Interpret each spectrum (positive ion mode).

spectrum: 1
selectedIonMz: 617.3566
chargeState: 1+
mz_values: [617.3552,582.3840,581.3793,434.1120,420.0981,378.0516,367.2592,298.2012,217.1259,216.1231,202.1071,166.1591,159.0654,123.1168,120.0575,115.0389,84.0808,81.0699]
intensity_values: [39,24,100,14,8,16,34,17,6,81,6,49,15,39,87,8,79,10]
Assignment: Neutral losses: HCl to 581.3793. Fragments with one fitting formula: 166.1591 C11H20N+, 159.0654 C7H11O4+, 123.1168 C9H15+, 115.0389 C5H7O3+, 84.0808 C5H10N+, 81.0699 C6H9+. No confident formula. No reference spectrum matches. RT 3.4 min.

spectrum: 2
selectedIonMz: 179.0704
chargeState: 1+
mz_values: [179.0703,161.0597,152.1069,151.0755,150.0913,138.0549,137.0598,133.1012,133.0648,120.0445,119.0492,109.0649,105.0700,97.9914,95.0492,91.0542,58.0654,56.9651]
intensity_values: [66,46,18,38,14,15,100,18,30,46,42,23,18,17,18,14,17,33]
assignment: ["C10H11O3+ (precursor)","C10H9O2+",null,"C9H11O2+",null,null,"C8H9O2+",null,"C9H9O+",null,"C8H7O+","C7H9O+","C8H9+",null,"C6H7O+","C7H7+",null,null]
Assignment: Likely formula C10H10O3 ([M+H]+, ion C10H11O3+). Estimated probability 0.86. RT 3.4 min.

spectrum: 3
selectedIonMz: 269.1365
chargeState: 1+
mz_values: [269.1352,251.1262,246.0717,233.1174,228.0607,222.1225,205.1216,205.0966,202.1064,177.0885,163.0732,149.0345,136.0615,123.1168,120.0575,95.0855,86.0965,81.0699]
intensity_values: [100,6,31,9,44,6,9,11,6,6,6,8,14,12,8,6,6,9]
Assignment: Neutral losses: H2O to 251.1262, CH2O2 + H2O to 205.1216. Fragments with one fitting formula: 136.0615 C5H6N5+, 123.1168 C9H15+, 95.0855 C7H11+, 86.0965 C5H12N+, 81.0699 C6H9+. No confident formula. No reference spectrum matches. RT 3.4 min.

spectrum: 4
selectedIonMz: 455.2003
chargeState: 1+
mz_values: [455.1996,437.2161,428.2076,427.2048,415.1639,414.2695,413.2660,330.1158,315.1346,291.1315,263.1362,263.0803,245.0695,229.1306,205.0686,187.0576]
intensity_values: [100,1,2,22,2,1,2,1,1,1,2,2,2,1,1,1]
assignment: ["C19H32N2NaO9+ (precursor)",null,null,"C18H32N2NaO8+",null,null,null,null,"C17H19N2O4+","C13H20N2NaO4+","C12H20N2NaO3+",null,null,null,null,"C6H12NaO5+"]
Assignment: Tentative composition C19H32N2NaO9+. Estimated probability 0.51. RT 3.4 min.

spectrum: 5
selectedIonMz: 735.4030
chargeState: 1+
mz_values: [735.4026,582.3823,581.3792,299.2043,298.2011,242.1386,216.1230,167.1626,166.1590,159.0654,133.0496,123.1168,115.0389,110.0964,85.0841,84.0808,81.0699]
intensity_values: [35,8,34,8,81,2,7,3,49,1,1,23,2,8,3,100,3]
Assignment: Fragments with one fitting formula: 166.1590 C11H20N+, 123.1168 C9H15+, 110.0964 C7H12N+, 84.0808 C5H10N+. No confident formula. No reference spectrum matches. RT 3.4 min.

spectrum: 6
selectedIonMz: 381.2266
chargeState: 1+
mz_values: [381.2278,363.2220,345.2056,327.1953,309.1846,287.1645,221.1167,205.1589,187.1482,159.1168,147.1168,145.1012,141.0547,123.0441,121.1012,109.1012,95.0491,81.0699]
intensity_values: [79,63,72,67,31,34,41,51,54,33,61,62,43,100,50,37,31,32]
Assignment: Neutral losses: 2 H2O to 345.2056, 3 H2O to 327.1953. Fragments with one fitting formula: 159.1168 C12H15+, 147.1168 C11H15+, 145.1012 C11H13+, 141.0547 C7H9O3+, 123.0441 C7H7O2+, 109.1012 C8H13+, 95.0491 C6H7O+, 81.0699 C6H9+. No confident formula. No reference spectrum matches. RT 3.4 min.

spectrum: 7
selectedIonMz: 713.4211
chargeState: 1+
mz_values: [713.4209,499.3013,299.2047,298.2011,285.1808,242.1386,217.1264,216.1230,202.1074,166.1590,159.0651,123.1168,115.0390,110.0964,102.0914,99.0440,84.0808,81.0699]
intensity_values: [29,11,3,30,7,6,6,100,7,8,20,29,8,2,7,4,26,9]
assignment: ["C36H61N2O12+ (precursor)","C25H43N2O8+",null,"C16H28NO4+","C14H25N2O4+","C12H20NO4+",null,"C10H18NO4+","C9H16NO4+","C11H20N+","C7H11O4+","C9H15+","C5H7O3+",null,"C5H12NO+",null,"C5H10N+","C6H9+"]
Assignment: Tentative composition C36H61N2O12+. Estimated probability 0.67. RT 3.4 min.

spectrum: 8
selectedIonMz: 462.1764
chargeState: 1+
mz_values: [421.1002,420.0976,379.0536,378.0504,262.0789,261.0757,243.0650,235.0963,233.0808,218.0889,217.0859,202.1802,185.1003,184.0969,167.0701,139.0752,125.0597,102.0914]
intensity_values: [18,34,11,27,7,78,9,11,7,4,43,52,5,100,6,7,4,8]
assignment: [null,null,null,null,null,"C14H13O5+","C14H11O4+","C13H15O4+","C13H13O4+",null,"C13H13O3+",null,null,"C9H14NO3+","C9H11O3+","C8H11O2+","C7H9O2+","C5H12NO+"]
Assignment: Likely formula C23H27NO9 ([M+H]+, ion C23H28NO9+). Estimated probability 0.80. RT 3.5 min.

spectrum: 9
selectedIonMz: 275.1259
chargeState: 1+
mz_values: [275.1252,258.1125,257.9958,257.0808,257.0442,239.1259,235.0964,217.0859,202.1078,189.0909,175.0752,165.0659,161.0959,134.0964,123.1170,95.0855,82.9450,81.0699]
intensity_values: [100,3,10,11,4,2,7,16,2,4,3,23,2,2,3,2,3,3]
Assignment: Tentative composition C14H20NaO4+. This ion alone may not settle the call. RT 3.5 min.

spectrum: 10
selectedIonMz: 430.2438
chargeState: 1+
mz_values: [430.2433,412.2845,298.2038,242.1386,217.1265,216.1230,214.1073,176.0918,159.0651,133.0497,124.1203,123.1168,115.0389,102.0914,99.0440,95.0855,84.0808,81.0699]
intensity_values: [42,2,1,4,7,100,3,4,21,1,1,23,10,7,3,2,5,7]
assignment: ["C21H36NO8+ (precursor)",null,null,"C12H20NO4+",null,"C10H18NO4+",null,"C7H14NO4+","C7H11O4+ (*CCOC(=O)CCC(=O)OC)",null,null,"C9H15+","C5H7O3+ (*C(=O)CCC(=O)OC)","C5H12NO+",null,null,"C5H10N+ tetrahydropyridinium (piperidine type)","C6H9+"]
Assignment: [M+H]+ of C21H35NO8, probably COC(=O)CCC(=O)OCCN1C(C)(C)CC(OC(=O)CCC(=O)OC)CC1(C)C. Estimated probability 0.78. RT 3.5 min.
Chance of each structure for C21H35NO8 [M+H]+: 78% COC(=O)CCC(=O)OCCN1C(C)(C)CC(OC(=O)CCC(=O)OC)CC1(C)C | 22% not listed

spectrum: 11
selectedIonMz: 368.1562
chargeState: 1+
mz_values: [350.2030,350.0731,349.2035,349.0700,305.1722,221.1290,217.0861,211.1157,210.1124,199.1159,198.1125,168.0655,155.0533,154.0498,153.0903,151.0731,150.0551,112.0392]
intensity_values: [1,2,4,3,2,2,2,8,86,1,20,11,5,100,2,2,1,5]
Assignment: Fragments with one fitting formula: 168.0655 C8H10NO3+, 154.0498 C7H8NO3+. No confident formula. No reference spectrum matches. RT 3.5 min.

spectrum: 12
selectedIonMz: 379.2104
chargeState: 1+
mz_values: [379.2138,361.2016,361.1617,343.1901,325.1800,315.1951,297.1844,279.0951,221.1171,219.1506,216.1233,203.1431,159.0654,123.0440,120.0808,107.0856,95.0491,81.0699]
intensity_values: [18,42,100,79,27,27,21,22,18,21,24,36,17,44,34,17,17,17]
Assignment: Neutral losses: 2 H2O to 343.1901, 3 H2O to 325.1800, CH2O2 + H2O to 315.1951. Fragments with one fitting formula: 159.0654 C7H11O4+, 123.0440 C7H7O2+, 120.0808 C8H10N+, 107.0856 C8H11+, 95.0491 C6H7O+, 81.0699 C6H9+. No confident formula. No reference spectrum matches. RT 3.5 min.

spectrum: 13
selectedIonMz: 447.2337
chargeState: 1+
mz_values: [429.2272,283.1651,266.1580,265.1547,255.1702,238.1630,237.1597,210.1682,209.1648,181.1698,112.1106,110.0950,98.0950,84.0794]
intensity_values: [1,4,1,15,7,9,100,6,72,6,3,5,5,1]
assignment: [null,"C14H23N2O4+",null,"C14H21N2O3+","C13H23N2O3+",null,"C13H21N2O2+",null,"C12H21N2O+","C11H21N2+",null,null,null,null]
Assignment: Tentative composition C20H35N2O9+. This ion alone may not settle the call. Estimated probability 0.60. RT 3.5 min.

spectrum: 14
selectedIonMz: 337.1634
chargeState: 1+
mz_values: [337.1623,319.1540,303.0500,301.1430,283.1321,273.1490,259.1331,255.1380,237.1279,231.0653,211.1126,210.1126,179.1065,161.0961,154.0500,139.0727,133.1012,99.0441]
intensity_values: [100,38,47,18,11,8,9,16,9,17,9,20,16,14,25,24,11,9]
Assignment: Neutral losses: H2O to 319.1540, 2 H2O to 301.1430, 3 H2O to 283.1321. Fragments with one fitting formula: 133.1012 C10H13+, 99.0441 C5H7O2+. No confident formula. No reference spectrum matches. RT 3.5 min.

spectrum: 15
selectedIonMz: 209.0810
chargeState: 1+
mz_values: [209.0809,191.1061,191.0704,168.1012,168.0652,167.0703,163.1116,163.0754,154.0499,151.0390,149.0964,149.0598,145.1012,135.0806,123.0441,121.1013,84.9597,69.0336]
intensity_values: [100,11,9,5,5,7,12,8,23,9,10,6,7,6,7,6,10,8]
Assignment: Neutral losses: H2O to 191.0704, C2H2O to 167.0703, CH2O2 to 163.0754, C2H4O2 to 149.0598. Fragments with one fitting formula: 168.0652 C8H10NO3+, 167.0703 C9H11O3+, 154.0499 C7H8NO3+, 149.0964 C10H13O+, 135.0806 C9H11O+, 123.0441 C7H7O2+, 69.0336 C4H5O+. No confident formula. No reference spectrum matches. RT 3.5 min.

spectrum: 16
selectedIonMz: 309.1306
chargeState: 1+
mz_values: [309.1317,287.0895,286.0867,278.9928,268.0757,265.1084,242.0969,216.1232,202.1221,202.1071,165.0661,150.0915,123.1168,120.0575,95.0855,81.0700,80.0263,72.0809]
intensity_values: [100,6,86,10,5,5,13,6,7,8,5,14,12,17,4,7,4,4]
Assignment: The ion is C14H22NaO6+. This ion alone may not settle the call. RT 3.5 min.

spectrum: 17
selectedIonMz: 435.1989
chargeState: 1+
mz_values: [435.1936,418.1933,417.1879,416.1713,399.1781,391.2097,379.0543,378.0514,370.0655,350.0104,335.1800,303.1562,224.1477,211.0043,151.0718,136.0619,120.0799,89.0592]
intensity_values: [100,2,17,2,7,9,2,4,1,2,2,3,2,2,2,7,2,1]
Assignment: Neutral losses: H2O to 417.1879, 2 H2O to 399.1781, CO2 to 391.2097, C5H8O4 to 303.1562. Fragments with one fitting formula: 136.0619 C5H6N5+. Formula candidates: C19H27N6O6+ 0.45. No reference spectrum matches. RT 3.5 min.

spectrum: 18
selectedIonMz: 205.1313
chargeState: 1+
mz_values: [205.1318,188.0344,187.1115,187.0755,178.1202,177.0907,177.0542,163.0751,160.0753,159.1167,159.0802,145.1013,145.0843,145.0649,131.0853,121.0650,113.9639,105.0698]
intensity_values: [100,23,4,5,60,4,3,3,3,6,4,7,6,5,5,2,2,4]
assignment: ["C10H18N2NaO+ (precursor)",null,null,null,"C9H17NNaO+",null,null,null,null,null,null,null,null,null,"C10H11+","C8H9O+",null,"C8H9+"]
Assignment: Tentative composition C10H18N2NaO+. This scan alone may not settle the call. Estimated probability 0.81. RT 3.5 min.

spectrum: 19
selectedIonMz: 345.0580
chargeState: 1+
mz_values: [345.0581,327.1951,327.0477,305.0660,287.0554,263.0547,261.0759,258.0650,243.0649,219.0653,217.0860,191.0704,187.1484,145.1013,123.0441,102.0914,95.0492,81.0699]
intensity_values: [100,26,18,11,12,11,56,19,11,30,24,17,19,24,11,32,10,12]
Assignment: Neutral losses: H2O to 327.0477. Fragments with one fitting formula: 123.0441 C7H7O2+, 102.0914 C5H12NO+, 95.0492 C6H7O+, 81.0699 C6H9+. No confident formula. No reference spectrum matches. RT 3.6 min.

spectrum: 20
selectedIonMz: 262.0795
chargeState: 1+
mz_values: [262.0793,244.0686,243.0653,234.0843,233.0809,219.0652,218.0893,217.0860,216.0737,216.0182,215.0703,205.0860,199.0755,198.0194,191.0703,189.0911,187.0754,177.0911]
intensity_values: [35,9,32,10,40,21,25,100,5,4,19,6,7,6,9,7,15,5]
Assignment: Likely formula C14H12O5 ([M+H]+, ion C14H13O5+). The selected precursor is its M+1 isotope peak. Estimated probability 0.84. RT 3.6 min.

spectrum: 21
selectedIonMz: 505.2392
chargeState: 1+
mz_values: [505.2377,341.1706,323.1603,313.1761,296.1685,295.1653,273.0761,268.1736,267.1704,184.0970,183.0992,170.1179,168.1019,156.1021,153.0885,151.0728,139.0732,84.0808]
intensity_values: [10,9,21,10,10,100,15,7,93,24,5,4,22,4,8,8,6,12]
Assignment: Fragments with one fitting formula: 84.0808 C5H10N+. No confident formula. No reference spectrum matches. RT 3.6 min.

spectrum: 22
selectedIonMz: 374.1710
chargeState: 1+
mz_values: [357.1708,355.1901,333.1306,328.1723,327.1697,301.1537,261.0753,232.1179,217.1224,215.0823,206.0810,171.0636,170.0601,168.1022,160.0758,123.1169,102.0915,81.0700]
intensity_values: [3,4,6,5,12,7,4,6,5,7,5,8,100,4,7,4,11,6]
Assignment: Formula candidates: C19H24N3O5+ 0.65. If right, neutral C19H23N3O5, [M+H]+. Assuming C19H24N3O5+: main product ions: 232.1179 C10H18NO5+, 217.1224 C14H17O2+, 215.0823 C12H11N2O2+, 206.0810 C11H12NO3+, 170.0601 C11H8NO+, 168.1022 C9H14NO2+, 160.0758 C10H10NO+, 123.1169 C9H15+, 102.0915 C5H12NO+, 81.0700 C6H9+. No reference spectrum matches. RT 3.6 min.

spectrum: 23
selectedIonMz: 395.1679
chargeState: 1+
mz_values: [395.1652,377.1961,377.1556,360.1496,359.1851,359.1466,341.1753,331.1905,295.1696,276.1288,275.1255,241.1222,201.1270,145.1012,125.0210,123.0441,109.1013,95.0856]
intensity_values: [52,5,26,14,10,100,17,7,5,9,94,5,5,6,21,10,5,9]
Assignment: Neutral losses: 2 H2O to 359.1466. Formula candidates: C18H28NaO8+ 0.60. If right, neutral C18H28O8, [M+Na]+. Assuming C18H28NaO8+: main product ions: 275.1255 C14H20NaO4+, 241.1222 C16H17O2+, 201.1270 C14H17O+, 145.1012 C11H13+, 125.0210 C4H6NaO3+, 123.0441 C7H7O2+, 109.1013 C8H13+, 95.0856 C7H11+. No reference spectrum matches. RT 3.6 min.

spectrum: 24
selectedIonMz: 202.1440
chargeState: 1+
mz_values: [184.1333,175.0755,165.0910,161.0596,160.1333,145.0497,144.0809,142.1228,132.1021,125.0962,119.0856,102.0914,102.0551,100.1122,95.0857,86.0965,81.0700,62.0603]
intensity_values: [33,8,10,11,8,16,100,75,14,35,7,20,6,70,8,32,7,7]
assignment: ["C10H18NO2+",null,null,null,"C8H18NO2+",null,null,"C8H16NO+","C6H14NO2+","C8H13O+","C9H11+","C5H12NO+","C4H8NO2+","C6H14N+","C7H11+","C5H12N+","C6H9+","C2H8NO+"]
Assignment: Likely formula C10H19NO3 ([M+H]+, ion C10H20NO3+). Estimated probability 0.93. RT 3.6 min.

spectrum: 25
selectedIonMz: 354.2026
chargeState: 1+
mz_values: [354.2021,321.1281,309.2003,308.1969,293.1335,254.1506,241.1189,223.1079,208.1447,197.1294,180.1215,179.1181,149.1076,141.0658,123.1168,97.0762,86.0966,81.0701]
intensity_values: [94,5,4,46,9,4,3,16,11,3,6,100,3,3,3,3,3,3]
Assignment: Neutral losses: CH2O2 to 308.1969, C6H10O4 to 208.1447. Formula candidates: C17H28N3O5+ 0.90. If right, neutral C17H27N3O5, [M+H]+. Assuming C17H28N3O5+: main product ions: 308.1969 C16H26N3O3+, 254.1506 C12H20N3O3+, 223.1079 C11H15N2O3+, 208.1447 C11H18N3O+, 179.1181 C10H15N2O+. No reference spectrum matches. RT 3.6 min.

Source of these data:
Source: Alternaria
Mass spectrometer: Q Exactive
Sample: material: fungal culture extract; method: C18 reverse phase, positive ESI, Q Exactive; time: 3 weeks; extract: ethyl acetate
Project: Chemical and Genetic Fungal Diversity
Tags: LCMS, ALTERNARIA
Accession: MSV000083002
